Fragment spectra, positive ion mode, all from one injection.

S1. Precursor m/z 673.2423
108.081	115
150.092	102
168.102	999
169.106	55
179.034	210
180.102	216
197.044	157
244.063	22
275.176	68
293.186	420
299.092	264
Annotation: Low-mass fragments fit 150.092 C9H12NO+, 108.081 C7H10N+. Ranked ion formulas (unconfirmed): C33H41N2O11S+ (89% of fragment height). Eluted at 243 s.

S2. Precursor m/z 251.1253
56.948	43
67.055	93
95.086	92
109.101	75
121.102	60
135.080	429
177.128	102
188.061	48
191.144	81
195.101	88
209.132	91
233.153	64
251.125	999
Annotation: Best ion formula, uncertain: C12H20NaO4+. Eluted at 244 s.
Peak assignments: 251.125 = C12H20NaO4+ precursor; 195.101 = C11H15O3+ loss of CH5NaO; 177.128 = C12H17O+ loss of H3NaO3; 135.080 = C9H11O+ loss of C3H9NaO3; 121.102 = C9H13+ loss of C3H7NaO4; 109.101 = C8H13+ loss of C4H7NaO4; 95.086 = C7H11+ loss of C5H9NaO4; 67.055 = C5H7+ loss of C7H13NaO4

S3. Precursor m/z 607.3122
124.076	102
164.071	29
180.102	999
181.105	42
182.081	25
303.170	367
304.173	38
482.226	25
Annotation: Best ion formula, uncertain: C33H43N4O7+. Likely class: Tetrapyrroles and derivatives. Eluted at 244 s.
Peak assignments: 303.170 = C17H23N2O3+; 180.102 = C10H14NO2+; 124.076 = C7H10NO+

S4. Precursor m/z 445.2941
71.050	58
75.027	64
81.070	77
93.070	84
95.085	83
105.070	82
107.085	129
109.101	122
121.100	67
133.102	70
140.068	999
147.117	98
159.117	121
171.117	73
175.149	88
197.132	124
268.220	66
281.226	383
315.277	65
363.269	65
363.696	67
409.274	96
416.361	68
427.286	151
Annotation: The ion is C27H41O5+. Eluted at 245 s.
Peak assignments: 427.286 = C27H39O4+ loss of H2O; 409.274 = C27H37O3+ loss of 2 H2O; 363.269 = C26H35O+ loss of CH6O4; 281.226 = C21H29+ loss of C6H12O5; 197.132 = C15H17+; 175.149 = C13H19+; 171.117 = C13H15+; 159.117 = C12H15+; 147.117 = C11H15+; 133.102 = C10H13+; 121.100 = C9H13+; 109.101 = C8H13+; 107.085 = C8H11+; 105.070 = C8H9+; 95.085 = C7H11+; 93.070 = C7H9+; 81.070 = C6H9+; 71.050 = C4H7O+
Ranked candidates for C27H40O5 [M+H]+: CC1COC2(OC3CC4C5CCC6CC(O)CCC6(C)C5CC(=O)C4(C)C3C2C)C(=O)C1: 0.10; CC1COC2(OC3CC4C5CC(=O)C6CC(O)CCC6(C)C5CCC4(C)C3C2C)C(=O)C1: 0.08; none of these: 0.82

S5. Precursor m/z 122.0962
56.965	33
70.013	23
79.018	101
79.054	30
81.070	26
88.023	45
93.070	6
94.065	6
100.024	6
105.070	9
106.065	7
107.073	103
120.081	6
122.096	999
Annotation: Ion C8H12N+, likely [M+H]+ of C8H11N; structure open. Eluted at 245 s.

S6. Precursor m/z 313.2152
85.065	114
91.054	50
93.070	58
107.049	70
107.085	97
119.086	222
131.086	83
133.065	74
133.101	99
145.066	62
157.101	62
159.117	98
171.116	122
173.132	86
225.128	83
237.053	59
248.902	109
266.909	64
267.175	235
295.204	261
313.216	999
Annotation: The ion is C21H29O2+. This scan alone may not settle the call. Eluted at 246 s.
Peak assignments: 313.216 = C21H29O2+ precursor; 267.175 = C19H23O+ loss of C2H6O; 225.128 = C16H17O+ loss of C5H12O; 173.132 = C13H17+ loss of C8H12O2; 171.116 = C13H15+ loss of C8H14O2; 159.117 = C12H15+ loss of C9H14O2; 157.101 = C12H13+ loss of C9H16O2; 133.101 = C10H13+ loss of C11H16O2; 133.065 = C9H9O+ loss of C12H20O; 131.086 = C10H11+ loss of C11H18O2; 119.086 = C9H11+ loss of C12H18O2; 107.085 = C8H11+; 107.049 = C7H7O+; 93.070 = C7H9+; 91.054 = C7H7+; 85.065 = C5H9O+

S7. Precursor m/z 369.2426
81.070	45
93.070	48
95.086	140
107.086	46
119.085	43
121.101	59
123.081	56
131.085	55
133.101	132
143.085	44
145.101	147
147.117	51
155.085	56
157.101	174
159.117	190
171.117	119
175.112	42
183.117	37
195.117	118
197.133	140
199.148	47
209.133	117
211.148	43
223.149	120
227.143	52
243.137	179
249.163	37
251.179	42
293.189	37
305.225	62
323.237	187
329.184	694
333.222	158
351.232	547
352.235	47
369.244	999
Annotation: The ion is C24H33O3+. Likely class: Steroids and steroid derivatives. Eluted at 247 s.
Peak assignments: 369.244 = C24H33O3+ precursor; 351.232 = C24H31O2+ loss of H2O; 333.222 = C24H29O+ loss of 2 H2O; 323.237 = C23H31O+ loss of CH2O2; 251.179 = C19H23+ loss of C5H10O3; 249.163 = C19H21+ loss of C5H12O3; 243.137 = C16H19O2+ loss of C8H14O; 227.143 = C16H19O+ loss of C8H14O2; 223.149 = C17H19+ loss of C7H14O3; 211.148 = C16H19+ loss of C8H14O3; 209.133 = C16H17+ loss of C8H16O3; 199.148 = C15H19+ loss of C9H14O3; 197.133 = C15H17+ loss of C9H16O3; 195.117 = C15H15+ loss of C9H18O3; 183.117 = C14H15+ loss of C10H18O3; 175.112 = C12H15O+ loss of C12H18O2; 171.117 = C13H15+ loss of C11H18O3; 159.117 = C12H15+; 157.101 = C12H13+; 155.085 = C12H11+; 147.117 = C11H15+; 145.101 = C11H13+; 143.085 = C11H11+; 133.101 = C10H13+; 131.085 = C10H11+; 123.081 = C8H11O+; 121.101 = C9H13+; 119.085 = C9H11+; 107.086 = C8H11+; 95.086 = C7H11+; 93.070 = C7H9+; 81.070 = C6H9+

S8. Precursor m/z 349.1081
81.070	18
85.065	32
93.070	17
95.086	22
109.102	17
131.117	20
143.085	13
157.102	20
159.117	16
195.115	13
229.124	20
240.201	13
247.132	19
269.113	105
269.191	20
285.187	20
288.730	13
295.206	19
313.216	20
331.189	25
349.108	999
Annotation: The ion is C16H22NaO5S+. This scan alone may not settle the call. Eluted at 249 s.

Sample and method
Organism or sample type: Rattus norvegicus
Instrument: Q Exactive
Preparation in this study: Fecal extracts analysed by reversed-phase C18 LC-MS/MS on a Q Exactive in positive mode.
Material: feces
Setting: normal light-dark cycle
Treatment: prebiotic diet
Title: ONR Primary - Rat - fecal
